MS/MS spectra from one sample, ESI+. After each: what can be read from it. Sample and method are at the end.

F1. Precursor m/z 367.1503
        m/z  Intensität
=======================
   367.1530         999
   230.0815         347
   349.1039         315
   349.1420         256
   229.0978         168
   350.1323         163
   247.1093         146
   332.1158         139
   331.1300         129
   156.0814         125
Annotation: Mass differences fit 2 H2O to 331.1300. Fragments with one fitting formula: 156.0814 C11H10N+. No confident formula. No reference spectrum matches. RT = 1.2 min

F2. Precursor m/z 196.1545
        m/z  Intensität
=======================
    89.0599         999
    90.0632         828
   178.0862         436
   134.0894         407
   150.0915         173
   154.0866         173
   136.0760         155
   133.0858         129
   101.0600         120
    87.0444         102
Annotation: Tentative composition C8H22NO4+. RT = 1.2 min

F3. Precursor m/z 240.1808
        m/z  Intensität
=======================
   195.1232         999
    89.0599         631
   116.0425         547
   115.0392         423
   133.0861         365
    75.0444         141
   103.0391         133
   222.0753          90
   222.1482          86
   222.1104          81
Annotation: Likely formula C10H22O5 ([M+NH4]+, ion C10H26NO5+). Confidence 0.87. RT = 1.2 min.
Peaks:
75.0444: C3H7O2+ loss of C7H19NO3
89.0599: C4H9O2+ loss of C6H17NO3
103.0391: C4H7O3+ loss of C6H19NO2
115.0392: C5H7O3+ loss of C5H19NO2
195.1232: C8H19O5+ loss of C2H7N

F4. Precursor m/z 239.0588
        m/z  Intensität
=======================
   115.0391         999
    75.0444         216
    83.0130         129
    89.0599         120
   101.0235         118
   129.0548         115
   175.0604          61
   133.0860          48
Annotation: Tentative composition C8H15O6S+. Confidence 0.69. RT = 1.2 min.
Peaks:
75.0444: C3H7O2+ loss of C5H8O4S
83.0130: C4H3O2+ loss of C4H12O4S
89.0599: C4H9O2+ loss of C4H6O4S
101.0235: C4H5O3+ loss of C4H10O3S
115.0391: C5H7O3+ loss of C3H8O3S
129.0548: C6H9O3+ loss of C2H6O3S
133.0860: C6H13O3+ loss of C2H2O3S
175.0604: C7H11O5+ loss of CH4OS

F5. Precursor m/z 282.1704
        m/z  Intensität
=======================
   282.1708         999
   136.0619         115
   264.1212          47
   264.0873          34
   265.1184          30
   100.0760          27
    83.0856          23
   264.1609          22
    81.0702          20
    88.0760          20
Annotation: Tentative composition C15H24NO4+. RT = 1.2 min

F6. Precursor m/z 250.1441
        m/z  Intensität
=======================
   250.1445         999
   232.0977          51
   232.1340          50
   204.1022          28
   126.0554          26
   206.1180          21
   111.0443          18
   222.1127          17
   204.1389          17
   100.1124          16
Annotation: The ion is C14H20NO3+. Confidence 0.99. RT = 1.3 min.
Peaks:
100.1124: C6H14N+ loss of C8H6O3
111.0443: C6H7O2+ loss of C8H13NO
126.0554: C6H8NO2+ loss of C8H12O
204.1022: C12H14NO2+ loss of C2H6O
204.1389: C13H18NO+ loss of CH2O2
206.1180: C12H16NO2+ loss of C2H4O
222.1127: C12H16NO3+ loss of C2H4
232.1340: C14H18NO2+ loss of H2O
250.1445: precursor

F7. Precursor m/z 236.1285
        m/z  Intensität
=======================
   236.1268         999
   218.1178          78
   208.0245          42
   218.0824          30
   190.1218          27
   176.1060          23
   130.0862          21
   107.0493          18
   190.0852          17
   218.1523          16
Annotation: Mass differences fit H2O to 218.1178. Fragments with one fitting formula: 130.0862 C6H12NO2+, 107.0493 C7H7O+. No confident formula. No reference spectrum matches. RT = 1.3 min

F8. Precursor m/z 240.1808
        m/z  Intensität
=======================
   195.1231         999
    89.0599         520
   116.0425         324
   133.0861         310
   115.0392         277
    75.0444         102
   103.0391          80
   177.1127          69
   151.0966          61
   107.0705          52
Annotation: Likely formula C10H22O5 ([M+NH4]+, ion C10H26NO5+). Confidence 0.88. RT = 1.3 min.
Peaks:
75.0444: C3H7O2+ loss of C7H19NO3
89.0599: C4H9O2+ loss of C6H17NO3
103.0391: C4H7O3+ loss of C6H19NO2
107.0705: C4H11O3+ loss of C6H15NO2
115.0392: C5H7O3+ loss of C5H19NO2
151.0966: C6H15O4+ loss of C4H11NO
177.1127: C8H17O4+ loss of C2H9NO
195.1231: C8H19O5+ loss of C2H7N

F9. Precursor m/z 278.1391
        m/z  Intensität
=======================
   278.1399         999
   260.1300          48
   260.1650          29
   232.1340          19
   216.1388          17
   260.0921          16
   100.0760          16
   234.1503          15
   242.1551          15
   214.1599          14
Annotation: Tentative composition C15H20NO4+. Confidence 0.83. RT = 1.3 min.
Peaks:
100.0760: C5H10NO+ loss of C10H10O3
216.1388: C14H18NO+ loss of CH2O3
232.1340: C14H18NO2+ loss of CH2O2
278.1399: precursor

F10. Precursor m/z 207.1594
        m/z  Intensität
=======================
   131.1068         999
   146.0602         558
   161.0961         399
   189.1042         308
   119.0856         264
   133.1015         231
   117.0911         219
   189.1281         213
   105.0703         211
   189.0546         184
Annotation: Fragments with one fitting formula: 131.1068 C7H15O2+, 117.0911 C6H13O2+. No confident formula. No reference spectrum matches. RT = 1.3 min

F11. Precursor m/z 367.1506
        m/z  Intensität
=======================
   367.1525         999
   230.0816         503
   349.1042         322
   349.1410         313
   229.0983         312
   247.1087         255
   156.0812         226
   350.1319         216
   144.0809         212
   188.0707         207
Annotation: Mass differences fit H2O to 349.1410. Fragments with one fitting formula: 156.0812 C11H10N+, 144.0809 C10H10N+. No confident formula. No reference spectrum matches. RT = 1.3 min

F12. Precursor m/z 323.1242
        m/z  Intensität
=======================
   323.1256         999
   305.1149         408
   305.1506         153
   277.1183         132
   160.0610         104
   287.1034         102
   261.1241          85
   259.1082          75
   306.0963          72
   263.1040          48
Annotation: The ion is C15H19N2O6+. RT = 1.4 min

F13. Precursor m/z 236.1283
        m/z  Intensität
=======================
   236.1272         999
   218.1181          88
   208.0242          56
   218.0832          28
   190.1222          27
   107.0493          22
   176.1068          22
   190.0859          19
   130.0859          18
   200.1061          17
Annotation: Likely formula C13H17NO3 ([M+H]+, ion C13H18NO3+). Confidence 0.85. RT = 1.4 min.
Peaks:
107.0493: C7H7O+ loss of C6H11NO2
130.0859: C6H12NO2+ loss of C7H6O
176.1068: C11H14NO+ loss of C2H4O2
190.0859: C11H12NO2+ loss of C2H6O
190.1222: C12H16NO+ loss of CH2O2
218.1181: C13H16NO2+ loss of H2O
236.1272: precursor

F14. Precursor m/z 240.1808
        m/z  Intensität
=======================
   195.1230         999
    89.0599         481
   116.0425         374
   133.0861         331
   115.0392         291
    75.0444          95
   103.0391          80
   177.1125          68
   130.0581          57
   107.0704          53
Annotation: Likely formula C10H22O5 ([M+NH4]+, ion C10H26NO5+). Confidence 0.88. RT = 1.4 min.
Peaks:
75.0444: C3H7O2+ loss of C7H19NO3
89.0599: C4H9O2+ loss of C6H17NO3
103.0391: C4H7O3+ loss of C6H19NO2
107.0704: C4H11O3+ loss of C6H15NO2
115.0392: C5H7O3+ loss of C5H19NO2
177.1125: C8H17O4+ loss of C2H9NO
195.1230: C8H19O5+ loss of C2H7N

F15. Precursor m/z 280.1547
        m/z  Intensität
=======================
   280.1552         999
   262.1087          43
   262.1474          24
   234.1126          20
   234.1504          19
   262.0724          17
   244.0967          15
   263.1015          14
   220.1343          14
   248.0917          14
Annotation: Tentative composition C15H22NO4+. Confidence 0.85. RT = 1.4 min.
Peaks:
220.1343: C13H18NO2+ loss of C2H4O2
234.1126: C13H16NO3+ loss of C2H6O
280.1552: precursor

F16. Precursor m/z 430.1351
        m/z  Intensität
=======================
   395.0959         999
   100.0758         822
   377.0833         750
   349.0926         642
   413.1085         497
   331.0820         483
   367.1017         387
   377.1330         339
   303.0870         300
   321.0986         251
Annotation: The ion is C18H24NO11+. Confidence 0.98. RT = 1.4 min.
Peaks:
303.0870: C16H15O6+ loss of C2H9NO5
331.0820: C17H15O7+ loss of CH9NO4
349.0926: C17H17O8+ loss of CH7NO3
377.1330: C15H23NO10+•
413.1085: C18H21O11+ loss of NH3

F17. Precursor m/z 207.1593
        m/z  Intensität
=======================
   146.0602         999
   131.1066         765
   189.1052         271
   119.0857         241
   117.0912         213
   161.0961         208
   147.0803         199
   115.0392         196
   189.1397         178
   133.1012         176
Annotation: Fragments with one fitting formula: 131.1066 C7H15O2+, 117.0912 C6H13O2+. No confident formula. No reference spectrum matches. RT = 1.5 min

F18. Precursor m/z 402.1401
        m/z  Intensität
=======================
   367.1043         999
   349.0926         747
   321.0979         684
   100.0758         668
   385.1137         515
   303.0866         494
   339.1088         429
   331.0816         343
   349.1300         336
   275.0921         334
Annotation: The ion is C17H24NO10+. Confidence 1.00. RT = 1.5 min.
Peaks:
275.0921: C15H15O5+ loss of C2H9NO5
303.0866: C16H15O6+ loss of CH9NO4
321.0979: C16H17O7+ loss of CH7NO3
331.0816: C17H15O7+ loss of H9NO3
339.1088: C16H19O8+ loss of CH5NO2
349.0926: C17H17O8+ loss of 2 H2O + NH3
385.1137: C17H21O10+ loss of NH3

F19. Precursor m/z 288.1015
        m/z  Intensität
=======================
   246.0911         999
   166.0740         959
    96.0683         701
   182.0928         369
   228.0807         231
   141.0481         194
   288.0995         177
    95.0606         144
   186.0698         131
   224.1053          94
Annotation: Likely formula C11H17N3O4S ([M+H]+, ion C11H18N3O4S+). Class: Carboxylic acids and derivatives. Confidence 0.87. RT = 1.5 min.
Peaks:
95.0606: C5H7N2+ loss of C6H11NO4S
141.0481: C6H9N2S+ loss of C5H9NO4
166.0740: C8H10N2O2+•
182.0928: C8H12N3O2+ loss of C3H6O2S
186.0698: C7H12N3OS+ loss of C4H6O3
228.0807: C9H14N3O2S+ loss of C2H4O2
246.0911: C9H16N3O3S+ loss of C2H2O
288.0995: precursor

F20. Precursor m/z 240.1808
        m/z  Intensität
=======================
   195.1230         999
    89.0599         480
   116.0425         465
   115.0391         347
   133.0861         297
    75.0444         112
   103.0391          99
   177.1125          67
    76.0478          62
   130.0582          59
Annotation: Likely formula C10H22O5 ([M+NH4]+, ion C10H26NO5+). Confidence 0.88. RT = 1.5 min.
Peaks:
75.0444: C3H7O2+ loss of C7H19NO3
89.0599: C4H9O2+ loss of C6H17NO3
103.0391: C4H7O3+ loss of C6H19NO2
115.0391: C5H7O3+ loss of C5H19NO2
177.1125: C8H17O4+ loss of C2H9NO
195.1230: C8H19O5+ loss of C2H7N

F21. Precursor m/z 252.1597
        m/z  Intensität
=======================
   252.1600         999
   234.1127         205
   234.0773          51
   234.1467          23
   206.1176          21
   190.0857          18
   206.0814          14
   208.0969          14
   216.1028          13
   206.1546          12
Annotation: Tentative composition C14H22NO3+. RT = 1.5 min

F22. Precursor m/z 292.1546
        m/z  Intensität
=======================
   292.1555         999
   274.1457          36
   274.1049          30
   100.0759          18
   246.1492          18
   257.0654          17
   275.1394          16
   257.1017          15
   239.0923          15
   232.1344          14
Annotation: Likely formula C16H21NO4 ([M+H]+, ion C16H22NO4+). Confidence 0.79. RT = 1.5 min.
Peaks:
100.0759: C5H10NO+ loss of C11H12O3
232.1344: C14H18NO2+ loss of C2H4O2
246.1492: C15H20NO2+ loss of CH2O2
292.1555: precursor
Possible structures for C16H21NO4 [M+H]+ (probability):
20% 4-cyano-4-(3,4-dimethoxyphenyl)-5-methylhexanoic acid, COc1ccc(C(C#N)(CCC(=O)O)C(C)C)cc1OC
80% other

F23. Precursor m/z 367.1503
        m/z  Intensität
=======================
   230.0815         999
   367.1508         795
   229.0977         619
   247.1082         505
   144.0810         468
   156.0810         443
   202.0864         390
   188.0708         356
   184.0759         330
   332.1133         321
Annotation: Mass differences fit H2O + NH3 to 332.1133. Candidate ion formulas, none certain: C17H23N2O7+ (score 0.93, explains 92%). If right, neutral C17H22N2O7, [M+H]+. Assuming C17H23N2O7+: peaks explained: 332.1133 C17H18NO6+, 247.1082 C13H15N2O3+, 230.0815 C13H12NO3+, 229.0977 C13H13N2O2+, 202.0864 C12H12NO2+, 188.0708 C11H10NO2+, 184.0759 C12H10NO+, 156.0810 C11H10N+, 144.0810 C10H10N+. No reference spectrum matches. RT = 1.5 min

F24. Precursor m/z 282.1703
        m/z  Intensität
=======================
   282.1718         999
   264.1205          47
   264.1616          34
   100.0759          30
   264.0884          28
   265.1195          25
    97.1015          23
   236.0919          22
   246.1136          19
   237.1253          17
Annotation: The ion is C15H24NO4+. RT = 1.6 min

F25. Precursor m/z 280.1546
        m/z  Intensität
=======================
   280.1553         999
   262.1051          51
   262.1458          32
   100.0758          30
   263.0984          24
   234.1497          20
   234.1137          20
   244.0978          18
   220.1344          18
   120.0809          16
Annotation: Tentative composition C15H22NO4+. Confidence 0.88. RT = 1.6 min.
Peaks:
100.0758: C5H10NO+ loss of C10H12O3
120.0809: C8H10N+ loss of C7H12O4
220.1344: C13H18NO2+ loss of C2H4O2
234.1137: C13H16NO3+ loss of C2H6O
234.1497: C14H20NO2+ loss of CH2O2
280.1553: precursor

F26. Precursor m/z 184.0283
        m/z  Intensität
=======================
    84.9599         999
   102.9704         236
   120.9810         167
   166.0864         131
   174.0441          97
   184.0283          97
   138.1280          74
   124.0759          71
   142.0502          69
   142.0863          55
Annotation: Likely inorganic or metal-containing ion. A better scan would help confirm this. Confidence 0.78. RT = 1.6 min

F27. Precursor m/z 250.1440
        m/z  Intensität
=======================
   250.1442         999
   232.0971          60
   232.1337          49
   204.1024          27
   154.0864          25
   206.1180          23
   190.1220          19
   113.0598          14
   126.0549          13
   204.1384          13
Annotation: The ion is C14H20NO3+. Confidence 1.00. RT = 1.6 min.
Peaks:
113.0598: C6H9O2+ loss of C8H11NO
126.0549: C6H8NO2+ loss of C8H12O
154.0864: C8H12NO2+ loss of C6H8O
190.1220: C12H16NO+ loss of C2H4O2
204.1024: C12H14NO2+ loss of C2H6O
204.1384: C13H18NO+ loss of CH2O2
206.1180: C12H16NO2+ loss of C2H4O
232.1337: C14H18NO2+ loss of H2O
250.1442: precursor

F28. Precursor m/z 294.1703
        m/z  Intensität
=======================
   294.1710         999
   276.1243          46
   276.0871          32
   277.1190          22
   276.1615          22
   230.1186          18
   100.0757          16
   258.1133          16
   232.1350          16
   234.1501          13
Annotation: Tentative composition C16H24NO4+. RT = 1.7 min

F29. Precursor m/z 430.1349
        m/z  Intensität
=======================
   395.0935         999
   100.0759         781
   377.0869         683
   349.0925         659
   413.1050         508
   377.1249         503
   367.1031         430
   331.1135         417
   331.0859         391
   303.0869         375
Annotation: The ion is C18H24NO11+. Confidence 0.98. RT = 1.7 min.
Peaks:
303.0869: C16H15O6+ loss of C2H9NO5
349.0925: C17H17O8+ loss of CH7NO3
367.1031: C17H19O9+ loss of CH5NO2
377.0869: C18H17O9+ loss of 2 H2O + NH3

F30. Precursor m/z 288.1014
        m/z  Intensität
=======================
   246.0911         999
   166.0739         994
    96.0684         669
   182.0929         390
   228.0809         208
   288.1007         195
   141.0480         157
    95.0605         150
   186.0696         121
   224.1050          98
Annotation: Likely formula C11H17N3O4S ([M+H]+, ion C11H18N3O4S+). Class: Carboxylic acids and derivatives. Confidence 0.88. RT = 1.7 min.
Peaks:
95.0605: C5H7N2+ loss of C6H11NO4S
141.0480: C6H9N2S+ loss of C5H9NO4
166.0739: C8H10N2O2+•
182.0929: C8H12N3O2+ loss of C3H6O2S
186.0696: C7H12N3OS+ loss of C4H6O3
228.0809: C9H14N3O2S+ loss of C2H4O2
246.0911: C9H16N3O3S+ loss of C2H2O
288.1007: precursor

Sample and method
Source given for the study: environmental samples
Mass spectrometer: Q Exactive
Preparation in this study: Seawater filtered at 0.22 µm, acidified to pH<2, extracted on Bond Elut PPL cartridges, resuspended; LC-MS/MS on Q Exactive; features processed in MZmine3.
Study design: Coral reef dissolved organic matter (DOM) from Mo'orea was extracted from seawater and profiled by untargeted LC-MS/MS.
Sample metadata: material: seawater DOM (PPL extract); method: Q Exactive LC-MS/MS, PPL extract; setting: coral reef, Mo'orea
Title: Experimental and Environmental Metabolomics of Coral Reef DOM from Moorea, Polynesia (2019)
